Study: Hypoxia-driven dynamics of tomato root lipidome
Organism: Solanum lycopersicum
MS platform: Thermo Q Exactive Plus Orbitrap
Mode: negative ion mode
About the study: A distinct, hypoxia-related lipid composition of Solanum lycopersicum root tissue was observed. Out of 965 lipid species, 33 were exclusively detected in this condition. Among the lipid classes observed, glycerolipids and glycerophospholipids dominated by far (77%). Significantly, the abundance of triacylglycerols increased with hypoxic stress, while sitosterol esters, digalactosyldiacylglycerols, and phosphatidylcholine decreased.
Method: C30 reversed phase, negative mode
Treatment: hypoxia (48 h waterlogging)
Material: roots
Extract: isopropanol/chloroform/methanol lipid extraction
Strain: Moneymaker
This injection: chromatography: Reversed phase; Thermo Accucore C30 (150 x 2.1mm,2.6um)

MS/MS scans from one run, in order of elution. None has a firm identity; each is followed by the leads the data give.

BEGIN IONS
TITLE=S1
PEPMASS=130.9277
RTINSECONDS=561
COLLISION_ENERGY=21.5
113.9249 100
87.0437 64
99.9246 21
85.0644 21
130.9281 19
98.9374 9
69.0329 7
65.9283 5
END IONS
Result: Reads as inorganic or metal-containing ion. The spectrum may be mixed.

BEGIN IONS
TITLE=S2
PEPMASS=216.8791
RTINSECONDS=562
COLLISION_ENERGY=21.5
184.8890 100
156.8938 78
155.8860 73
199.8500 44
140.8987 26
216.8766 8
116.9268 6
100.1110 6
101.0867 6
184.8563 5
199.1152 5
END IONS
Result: Reads as inorganic or metal-containing ion.

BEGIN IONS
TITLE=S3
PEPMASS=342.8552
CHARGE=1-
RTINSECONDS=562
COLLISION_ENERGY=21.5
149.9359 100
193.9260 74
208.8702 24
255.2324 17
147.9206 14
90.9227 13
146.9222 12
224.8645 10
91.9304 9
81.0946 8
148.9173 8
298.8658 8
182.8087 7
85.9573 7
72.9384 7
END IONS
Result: Reads as inorganic or metal-containing ion.

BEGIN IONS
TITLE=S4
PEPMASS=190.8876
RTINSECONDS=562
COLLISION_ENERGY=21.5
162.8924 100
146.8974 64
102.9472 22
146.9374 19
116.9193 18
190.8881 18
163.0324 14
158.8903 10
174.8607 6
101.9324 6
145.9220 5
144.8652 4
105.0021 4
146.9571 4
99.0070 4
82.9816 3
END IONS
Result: Reads as inorganic or metal-containing ion. The spectrum may be mixed.

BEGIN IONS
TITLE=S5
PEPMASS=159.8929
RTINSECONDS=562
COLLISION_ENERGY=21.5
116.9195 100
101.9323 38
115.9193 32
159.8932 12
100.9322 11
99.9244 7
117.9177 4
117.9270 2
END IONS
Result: Reads as inorganic or metal-containing ion. The spectrum may be mixed.

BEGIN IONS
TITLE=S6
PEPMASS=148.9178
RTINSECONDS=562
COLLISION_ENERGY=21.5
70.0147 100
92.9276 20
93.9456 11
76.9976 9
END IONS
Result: Reads as inorganic or metal-containing ion. This scan alone may not settle the call.

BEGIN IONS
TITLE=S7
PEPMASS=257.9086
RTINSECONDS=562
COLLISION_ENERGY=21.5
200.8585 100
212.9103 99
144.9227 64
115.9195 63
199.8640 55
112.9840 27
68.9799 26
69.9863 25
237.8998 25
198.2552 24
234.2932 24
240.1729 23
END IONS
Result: Reads as inorganic or metal-containing ion.

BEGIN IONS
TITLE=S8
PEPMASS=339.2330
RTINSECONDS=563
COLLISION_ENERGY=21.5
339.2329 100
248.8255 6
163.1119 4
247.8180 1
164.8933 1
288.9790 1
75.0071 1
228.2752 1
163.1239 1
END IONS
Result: The ion is C23H31O2-.

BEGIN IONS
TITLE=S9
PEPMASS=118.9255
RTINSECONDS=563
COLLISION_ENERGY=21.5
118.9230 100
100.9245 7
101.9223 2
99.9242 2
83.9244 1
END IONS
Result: Reads as inorganic or metal-containing ion. The spectrum may be mixed.

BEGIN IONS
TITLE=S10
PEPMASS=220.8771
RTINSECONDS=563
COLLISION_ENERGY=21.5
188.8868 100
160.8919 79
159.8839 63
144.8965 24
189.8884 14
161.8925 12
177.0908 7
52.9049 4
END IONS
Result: Reads as inorganic or metal-containing ion.

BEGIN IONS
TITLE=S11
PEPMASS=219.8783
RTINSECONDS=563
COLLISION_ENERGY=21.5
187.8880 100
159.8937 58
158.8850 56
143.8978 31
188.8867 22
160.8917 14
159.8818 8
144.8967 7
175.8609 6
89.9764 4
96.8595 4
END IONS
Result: Reads as inorganic or metal-containing ion.

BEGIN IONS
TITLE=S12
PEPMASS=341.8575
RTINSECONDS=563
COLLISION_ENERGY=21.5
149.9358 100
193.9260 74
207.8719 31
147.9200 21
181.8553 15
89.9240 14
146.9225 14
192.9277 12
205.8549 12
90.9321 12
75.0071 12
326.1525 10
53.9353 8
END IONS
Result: Reads as inorganic or metal-containing ion.

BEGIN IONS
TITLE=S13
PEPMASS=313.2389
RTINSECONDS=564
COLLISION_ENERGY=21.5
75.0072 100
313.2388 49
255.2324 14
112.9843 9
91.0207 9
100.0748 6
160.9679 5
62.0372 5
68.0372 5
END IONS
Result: Likely formula C18H34O4 ([M-H]-, ion C18H33O4-). Much of the strong signal is not assigned to this ion.

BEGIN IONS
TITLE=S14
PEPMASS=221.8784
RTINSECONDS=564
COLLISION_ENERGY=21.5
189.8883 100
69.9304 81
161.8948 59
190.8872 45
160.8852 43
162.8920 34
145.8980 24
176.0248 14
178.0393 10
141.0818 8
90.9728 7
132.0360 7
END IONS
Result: Reads as inorganic or metal-containing ion.

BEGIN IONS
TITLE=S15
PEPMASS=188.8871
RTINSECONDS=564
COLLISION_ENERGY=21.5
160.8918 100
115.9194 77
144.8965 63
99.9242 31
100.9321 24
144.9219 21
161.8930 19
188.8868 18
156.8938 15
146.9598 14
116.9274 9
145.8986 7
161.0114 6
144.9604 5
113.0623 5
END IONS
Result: Reads as inorganic or metal-containing ion.

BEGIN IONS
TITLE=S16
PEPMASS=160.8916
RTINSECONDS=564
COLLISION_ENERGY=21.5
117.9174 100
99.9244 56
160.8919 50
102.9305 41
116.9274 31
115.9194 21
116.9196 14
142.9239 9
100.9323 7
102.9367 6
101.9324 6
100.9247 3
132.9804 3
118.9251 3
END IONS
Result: Reads as inorganic or metal-containing ion. The spectrum may be mixed.

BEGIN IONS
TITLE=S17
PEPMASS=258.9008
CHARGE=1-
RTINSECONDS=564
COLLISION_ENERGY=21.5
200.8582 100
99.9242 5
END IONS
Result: Reads as inorganic or metal-containing ion. This scan alone may not settle the call.

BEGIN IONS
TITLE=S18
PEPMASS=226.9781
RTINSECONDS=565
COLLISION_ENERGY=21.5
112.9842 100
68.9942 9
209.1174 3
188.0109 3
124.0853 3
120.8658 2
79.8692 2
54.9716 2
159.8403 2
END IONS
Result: Reads as inorganic or metal-containing ion. This scan alone may not settle the call.

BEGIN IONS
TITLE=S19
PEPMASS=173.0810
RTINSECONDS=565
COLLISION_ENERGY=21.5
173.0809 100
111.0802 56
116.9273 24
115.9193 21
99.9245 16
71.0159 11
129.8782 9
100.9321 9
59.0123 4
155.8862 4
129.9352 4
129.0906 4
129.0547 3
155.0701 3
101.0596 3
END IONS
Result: Reads as inorganic or metal-containing ion. This scan alone may not settle the call.
